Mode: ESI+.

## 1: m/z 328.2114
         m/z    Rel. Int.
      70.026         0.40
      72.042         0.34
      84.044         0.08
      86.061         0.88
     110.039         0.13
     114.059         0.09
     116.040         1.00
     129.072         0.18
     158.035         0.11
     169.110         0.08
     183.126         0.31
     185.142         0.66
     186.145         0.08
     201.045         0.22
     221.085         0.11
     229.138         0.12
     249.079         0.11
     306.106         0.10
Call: Fragments with one fitting formula: 86.061 C4H8NO+, 84.044 C4H6NO+. RT = 142 s

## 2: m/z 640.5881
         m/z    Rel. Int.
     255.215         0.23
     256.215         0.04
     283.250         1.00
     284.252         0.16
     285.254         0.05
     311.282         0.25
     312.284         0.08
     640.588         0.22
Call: Tentative composition C39H78NO5+. RT = 386 s

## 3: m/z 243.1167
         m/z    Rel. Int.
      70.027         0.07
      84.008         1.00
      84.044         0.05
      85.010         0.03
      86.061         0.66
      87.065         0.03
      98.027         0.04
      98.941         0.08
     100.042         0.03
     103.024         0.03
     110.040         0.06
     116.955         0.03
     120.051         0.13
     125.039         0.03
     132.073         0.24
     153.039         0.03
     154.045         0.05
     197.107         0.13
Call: Fragments with one fitting formula: 86.061 C4H8NO+, 84.008 C3H2NO2+. Candidate ion formulas, none certain: C11H19N2O2S+ (42% of fragment height). Top candidate: [M+H]+ of C11H18N2O2S. RT = 148 s

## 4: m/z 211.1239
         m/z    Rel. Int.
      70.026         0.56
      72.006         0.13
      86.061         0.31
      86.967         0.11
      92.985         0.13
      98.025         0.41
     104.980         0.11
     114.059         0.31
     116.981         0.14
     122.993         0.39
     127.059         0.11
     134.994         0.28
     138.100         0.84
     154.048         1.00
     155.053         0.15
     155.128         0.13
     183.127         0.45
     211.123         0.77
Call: Unknown. RT = 81 s

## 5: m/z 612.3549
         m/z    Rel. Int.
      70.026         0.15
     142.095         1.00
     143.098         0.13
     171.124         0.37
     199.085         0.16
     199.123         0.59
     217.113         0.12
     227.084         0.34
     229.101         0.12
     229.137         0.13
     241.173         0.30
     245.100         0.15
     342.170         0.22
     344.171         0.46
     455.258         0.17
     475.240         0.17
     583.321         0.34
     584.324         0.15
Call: Fragments with one fitting formula: 171.124 C7H15N4O+. RT = 212 s

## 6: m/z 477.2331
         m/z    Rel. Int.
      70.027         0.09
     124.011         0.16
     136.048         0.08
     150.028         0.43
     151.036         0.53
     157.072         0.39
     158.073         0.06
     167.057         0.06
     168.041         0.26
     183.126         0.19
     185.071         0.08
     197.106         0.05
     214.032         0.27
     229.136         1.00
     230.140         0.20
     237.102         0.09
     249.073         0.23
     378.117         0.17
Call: Fragments with one fitting formula: 168.041 C6H6N3O3+, 167.057 C6H7N4O2+. RT = 132 s

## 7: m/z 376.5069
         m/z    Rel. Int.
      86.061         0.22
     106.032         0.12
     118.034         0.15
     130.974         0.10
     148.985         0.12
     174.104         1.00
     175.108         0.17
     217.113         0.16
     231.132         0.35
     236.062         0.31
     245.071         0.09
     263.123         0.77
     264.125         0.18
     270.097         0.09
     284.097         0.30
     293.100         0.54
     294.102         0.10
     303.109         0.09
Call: Likely inorganic or metal-containing ion. A better scan would help confirm this. RT = 217 s

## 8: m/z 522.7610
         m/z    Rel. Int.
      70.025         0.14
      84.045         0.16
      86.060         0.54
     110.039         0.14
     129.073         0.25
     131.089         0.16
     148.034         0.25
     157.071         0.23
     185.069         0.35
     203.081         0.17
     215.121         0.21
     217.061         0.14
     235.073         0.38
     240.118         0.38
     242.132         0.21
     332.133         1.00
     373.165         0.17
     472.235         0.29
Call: Fragments with one fitting formula: 86.060 C4H8NO+, 84.045 C4H6NO+. Often a marker: 84.045 (glutamate or glutamine fragment); isomers are possible. RT = 140 s

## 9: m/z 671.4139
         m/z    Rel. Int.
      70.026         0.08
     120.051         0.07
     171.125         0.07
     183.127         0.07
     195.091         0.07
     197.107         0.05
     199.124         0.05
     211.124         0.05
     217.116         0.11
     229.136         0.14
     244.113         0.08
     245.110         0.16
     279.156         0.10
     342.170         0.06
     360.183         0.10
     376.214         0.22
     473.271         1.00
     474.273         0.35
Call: Tentative composition C35H55N6O7+. The call may need more than this one scan. RT = 209 s

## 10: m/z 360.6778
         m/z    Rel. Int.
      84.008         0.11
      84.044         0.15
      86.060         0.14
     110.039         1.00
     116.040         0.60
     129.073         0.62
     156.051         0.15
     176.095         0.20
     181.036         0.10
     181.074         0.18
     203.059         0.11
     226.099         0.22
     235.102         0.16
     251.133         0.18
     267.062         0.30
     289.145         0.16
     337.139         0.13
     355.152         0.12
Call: Fragments with one fitting formula: 86.060 C4H8NO+, 84.044 C4H6NO+, 84.008 C3H2NO2+. RT = 16 s

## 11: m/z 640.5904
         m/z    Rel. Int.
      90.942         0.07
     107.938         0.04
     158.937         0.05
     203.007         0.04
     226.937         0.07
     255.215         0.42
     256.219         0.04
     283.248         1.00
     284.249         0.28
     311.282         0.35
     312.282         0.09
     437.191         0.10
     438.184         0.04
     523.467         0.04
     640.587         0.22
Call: Tentative composition C39H78NO5+. RT = 537 s

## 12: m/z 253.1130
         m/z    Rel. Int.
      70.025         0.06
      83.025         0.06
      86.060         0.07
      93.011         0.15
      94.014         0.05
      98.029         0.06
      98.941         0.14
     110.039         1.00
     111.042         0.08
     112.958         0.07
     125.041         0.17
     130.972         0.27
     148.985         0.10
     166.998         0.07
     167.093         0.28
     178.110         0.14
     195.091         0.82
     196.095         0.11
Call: Fragments with one fitting formula: 167.093 C7H11N4O+, 86.060 C4H8NO+. RT = 34 s

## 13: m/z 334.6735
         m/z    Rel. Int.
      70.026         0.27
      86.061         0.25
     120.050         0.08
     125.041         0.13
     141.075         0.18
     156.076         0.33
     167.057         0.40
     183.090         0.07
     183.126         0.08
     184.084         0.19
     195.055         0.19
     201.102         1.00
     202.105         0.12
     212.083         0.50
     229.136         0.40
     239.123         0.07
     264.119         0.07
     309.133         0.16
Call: No confident match or formula. RT = 177 s

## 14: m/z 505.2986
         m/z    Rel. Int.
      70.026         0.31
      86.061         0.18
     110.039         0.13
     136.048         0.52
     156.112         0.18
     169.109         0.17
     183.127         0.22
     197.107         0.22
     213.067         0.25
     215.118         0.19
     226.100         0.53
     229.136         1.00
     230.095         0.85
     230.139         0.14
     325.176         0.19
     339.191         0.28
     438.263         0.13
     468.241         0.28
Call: No confident match or formula. RT = 184 s

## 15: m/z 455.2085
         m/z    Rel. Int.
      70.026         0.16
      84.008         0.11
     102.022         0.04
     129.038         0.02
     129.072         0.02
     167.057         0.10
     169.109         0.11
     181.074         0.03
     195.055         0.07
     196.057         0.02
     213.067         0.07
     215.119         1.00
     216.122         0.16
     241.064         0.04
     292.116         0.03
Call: Fragments with one fitting formula: 169.109 C7H13N4O+, 84.008 C3H2NO2+. RT = 141 s

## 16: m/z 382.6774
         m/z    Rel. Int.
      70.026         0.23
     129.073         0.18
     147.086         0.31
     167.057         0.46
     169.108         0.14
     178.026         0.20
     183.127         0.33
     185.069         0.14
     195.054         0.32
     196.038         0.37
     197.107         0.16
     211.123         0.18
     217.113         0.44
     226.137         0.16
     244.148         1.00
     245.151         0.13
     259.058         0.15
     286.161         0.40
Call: Fragments with one fitting formula: 169.108 C7H13N4O+. RT = 140 s

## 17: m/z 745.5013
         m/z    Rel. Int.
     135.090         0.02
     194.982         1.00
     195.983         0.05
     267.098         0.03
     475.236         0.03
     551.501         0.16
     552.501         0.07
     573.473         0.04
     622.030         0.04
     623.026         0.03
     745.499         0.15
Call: Tentative composition C38H75NaO10P+. RT = 410 s

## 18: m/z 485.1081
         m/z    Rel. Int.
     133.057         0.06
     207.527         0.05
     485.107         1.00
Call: Likely siloxane background ion. A better scan would help confirm this. RT = 347 s

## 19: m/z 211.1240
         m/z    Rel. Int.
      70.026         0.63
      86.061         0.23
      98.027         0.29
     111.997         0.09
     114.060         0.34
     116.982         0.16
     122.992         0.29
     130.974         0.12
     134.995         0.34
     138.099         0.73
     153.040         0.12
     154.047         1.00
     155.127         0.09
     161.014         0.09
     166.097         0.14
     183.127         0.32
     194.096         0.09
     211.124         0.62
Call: No confident match or formula. RT = 11 s

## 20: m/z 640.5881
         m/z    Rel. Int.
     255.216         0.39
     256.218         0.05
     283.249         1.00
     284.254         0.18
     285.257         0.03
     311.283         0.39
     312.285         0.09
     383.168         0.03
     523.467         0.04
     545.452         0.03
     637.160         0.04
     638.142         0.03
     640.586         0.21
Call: Tentative composition C39H78NO5+. RT = 421 s

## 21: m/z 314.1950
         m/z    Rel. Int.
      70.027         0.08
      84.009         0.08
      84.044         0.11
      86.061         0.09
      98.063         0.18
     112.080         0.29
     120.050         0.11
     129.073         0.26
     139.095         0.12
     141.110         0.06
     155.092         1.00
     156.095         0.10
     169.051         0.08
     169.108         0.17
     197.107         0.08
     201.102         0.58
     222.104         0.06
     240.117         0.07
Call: Fragments with one fitting formula: 169.108 C7H13N4O+, 84.044 C4H6NO+. RT = 153 s

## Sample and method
Source: Staphylococcus sp.
Mass spectrometer: impact HD
Extract: SPE HLB, 100% MeOH elution
Medium: TSB
Material: culture extract of skin isolate
Setting: human skin isolate
Data set: Human Skin Microbiome Isolates
